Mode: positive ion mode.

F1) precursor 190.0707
STRONG:
84.0446 [C4H6NO+]; 130.0501 [C5H8NO3+ (C2H4O2 lost)]; 144.1021
MEDIUM:
56.9653; 69.0339 [C4H5O+]; 70.0655 [C4H8N+]; 83.0494 [C5H7O+]; 85.0286 [C4H5O2+]; 86.0602 [C4H8NO+]; 87.0443 [C4H7O2+]; 95.0493 [C6H7O+ (CH5NO4 lost)]; 97.0650 [C6H9O+ (CH3NO4 lost)]; 98.0601 [C5H8NO+ (C2H4O4 lost)]; 99.0443 [C5H7O2+ (C2H5NO3 lost)]; 102.0551 [C4H8NO2+ (C3H4O3 lost)]; 109.0650; 116.0707 [C5H10NO2+ (C2H2O3 lost)]; 128.9507; 148.0606 [C5H10NO4+ (C2H2O lost)]; 163.0280; 171.0635
WEAK:
71.0133 [C3H3O2+]; 71.0494 [C4H7O+]; 73.0288 [C3H5O2+]; 85.0649 [C5H9O+]; 97.0284 [C5H5O2+ (C2H7NO3 lost)]; 111.0442 [C6H7O2+ (CH5NO3 lost)]; 113.0597 [C6H9O2+ (CH3NO3 lost)]; 115.0391 [C5H7O3+ (C2H5NO2 lost)]; 126.0552 [C6H8NO2+ (CH2O2 + H2O lost)]; 127.0395 [C6H7O3+ (CH5NO2 lost)]; 127.0755; 143.0538; 146.9614; 155.0708; 162.0551
Assignment: Tentatively N-acetyl-dl-glutamic acid, CC(=O)NC(CCC(=O)O)C(=O)O (C7H11NO5, [M+H]+). (p = 0.63). Observed at 0.4 min.
Ranked candidates for C7H11NO5 [M+H]+: N-acetyl-dl-glutamic acid, CC(=O)NC(CCC(=O)O)C(=O)O: 0.63; not listed: 0.37

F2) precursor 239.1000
STRONG:
239.1009 [C9H16N2NaO4+ precursor]
MEDIUM:
105.0337 [C7H5O+]; 151.0845 [C6H12N2NaO+ (C3H4O3 lost)]; 163.0756
WEAK:
59.0497 [C3H7O+]; 69.0338; 70.0656; 87.0442 [C4H7O2+]; 88.0758 [C4H10NO+]; 89.0598 [C4H9O2+]; 96.0447 [C5H6NO+]; 97.0286 [C5H5O2+]; 99.0441; 106.0373; 110.0601; 126.0549 [C6H8NO2+]; 127.0394; 133.0860; 136.0758; 139.0504 [C6H7N2O2+]; 144.9975; 148.0757 [C9H10NO+ (H6NNaO3 lost)]; 152.0686 [C6H11NNaO2+ (C3H5NO2 lost)]; 152.0876; 164.0791; 165.0545 [C9H9O3+ (H7N2NaO lost)]; 174.9917; 180.0642; 181.0496; 192.1021; 193.0020; 194.0813; 196.9533; 197.0900 [C7H14N2NaO3+ (C2H2O lost)]; 221.0894 [C9H14N2NaO3+ (H2O lost)]; 222.0760
Assignment: Tentatively 2,5-Bis(acetylamino)pentanoic acid, CC(=O)NCCCC(NC(C)=O)C(=O)O or a related isomer (C9H16N2O4, [M+Na]+). Class: Carboxylic acids and derivatives. (p = 0.69). Observed at 0.4 min.
Ranked candidates for C9H16N2O4 [M+Na]+: 2,5-Bis(acetylamino)pentanoic acid, CC(=O)NCCCC(NC(C)=O)C(=O)O: 0.33; not listed: 0.67

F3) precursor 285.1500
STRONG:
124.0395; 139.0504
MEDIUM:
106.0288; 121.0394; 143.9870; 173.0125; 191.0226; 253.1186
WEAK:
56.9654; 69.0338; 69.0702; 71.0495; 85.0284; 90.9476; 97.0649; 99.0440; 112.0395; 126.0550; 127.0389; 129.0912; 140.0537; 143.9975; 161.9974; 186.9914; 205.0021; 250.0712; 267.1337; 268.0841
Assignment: Small ions: 69.0702 C5H9+. Observed at 0.4 min.

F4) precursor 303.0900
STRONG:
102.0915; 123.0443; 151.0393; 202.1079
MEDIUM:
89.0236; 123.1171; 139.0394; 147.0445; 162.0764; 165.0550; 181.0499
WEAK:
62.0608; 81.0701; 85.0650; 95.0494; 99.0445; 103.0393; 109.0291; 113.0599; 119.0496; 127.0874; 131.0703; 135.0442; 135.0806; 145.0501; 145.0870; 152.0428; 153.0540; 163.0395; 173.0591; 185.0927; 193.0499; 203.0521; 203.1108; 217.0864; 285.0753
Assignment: Small ions: 123.1171 C9H15+, 103.0393 C4H7O3+, 89.0236 C3H5O3+. Observed at 0.6 min.

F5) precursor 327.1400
STRONG:
327.1414 [C14H24NaO7+ precursor]
MEDIUM:
170.0578 [C8H10O4+•]; 309.1313 [C14H22NaO6+ (H2O lost)]
WEAK:
72.9956; 87.0442 [C4H7O2+]; 87.1100; 89.0598 [C4H9O2+]; 127.0734 [C5H12NaO2+]; 133.0865 [C6H13O3+]; 139.0389 [C7H7O3+]; 139.0495; 140.0681; 183.1025 [C10H15O3+]; 247.1188 [C11H19O6+ (C3H5NaO lost)]; 308.9156; 309.1692
Assignment: Best ion formula, uncertain: C14H24NaO7+. The call may need more than this one scan. (p = 0.65). Observed at 1.3 min.

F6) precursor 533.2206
STRONG:
137.0599 [C8H9O2+]; 271.0966 [C16H15O4+]
MEDIUM:
161.0599 [C10H9O2+]; 167.0703 [C9H11O3+]; 285.1122; 297.1116; 315.1219; 533.2228 [C22H38NaO13+ precursor]
WEAK:
85.0284; 89.0597; 103.0391; 107.0490; 119.0494; 127.0392 [C6H7O3+]; 135.0438; 140.0685; 147.0445 [C9H7O2+]; 149.0598 [C9H9O2+]; 151.0755; 179.0705 [C10H11O3+]; 181.0495; 187.0755; 193.0856 [C11H13O3+]; 253.0860; 265.0849; 273.1119; 303.1230; 447.3462
Assignment: Best ion formula, uncertain: C22H38NaO13+. This ion alone may not settle the call. (p = 0.76). Observed at 1.9 min.

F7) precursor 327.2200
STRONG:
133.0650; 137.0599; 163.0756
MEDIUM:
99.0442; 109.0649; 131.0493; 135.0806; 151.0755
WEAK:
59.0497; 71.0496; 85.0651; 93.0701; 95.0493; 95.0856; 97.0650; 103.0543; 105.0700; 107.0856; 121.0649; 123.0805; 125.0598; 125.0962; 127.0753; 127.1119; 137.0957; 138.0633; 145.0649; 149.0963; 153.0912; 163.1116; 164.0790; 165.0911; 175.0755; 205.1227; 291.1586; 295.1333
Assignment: Small ions: 107.0856 C8H11+, 105.0700 C8H9+, 103.0543 C8H7+, 95.0856 C7H11+, 93.0701 C7H9+, 59.0497 C3H7O+. Observed at 2.1 min.

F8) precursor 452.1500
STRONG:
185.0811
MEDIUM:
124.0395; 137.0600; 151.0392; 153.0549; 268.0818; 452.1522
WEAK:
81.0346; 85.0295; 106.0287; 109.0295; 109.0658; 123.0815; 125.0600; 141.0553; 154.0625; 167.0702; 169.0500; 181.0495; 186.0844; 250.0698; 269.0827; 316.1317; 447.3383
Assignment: Formula candidates: C25H23FNO6+ (score 0.09, explains 97%). Observed at 2.2 min.

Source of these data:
Source: Homo sapiens
Mass spectrometer: Q Exactive
Study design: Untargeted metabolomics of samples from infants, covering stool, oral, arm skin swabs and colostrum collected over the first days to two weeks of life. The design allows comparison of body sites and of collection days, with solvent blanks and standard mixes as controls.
Sample: material: arm skin swab; extract: ethanol-water (9:1); time: day 14; method: C18 reverse phase, positive ESI, Q Exactive
MassIVE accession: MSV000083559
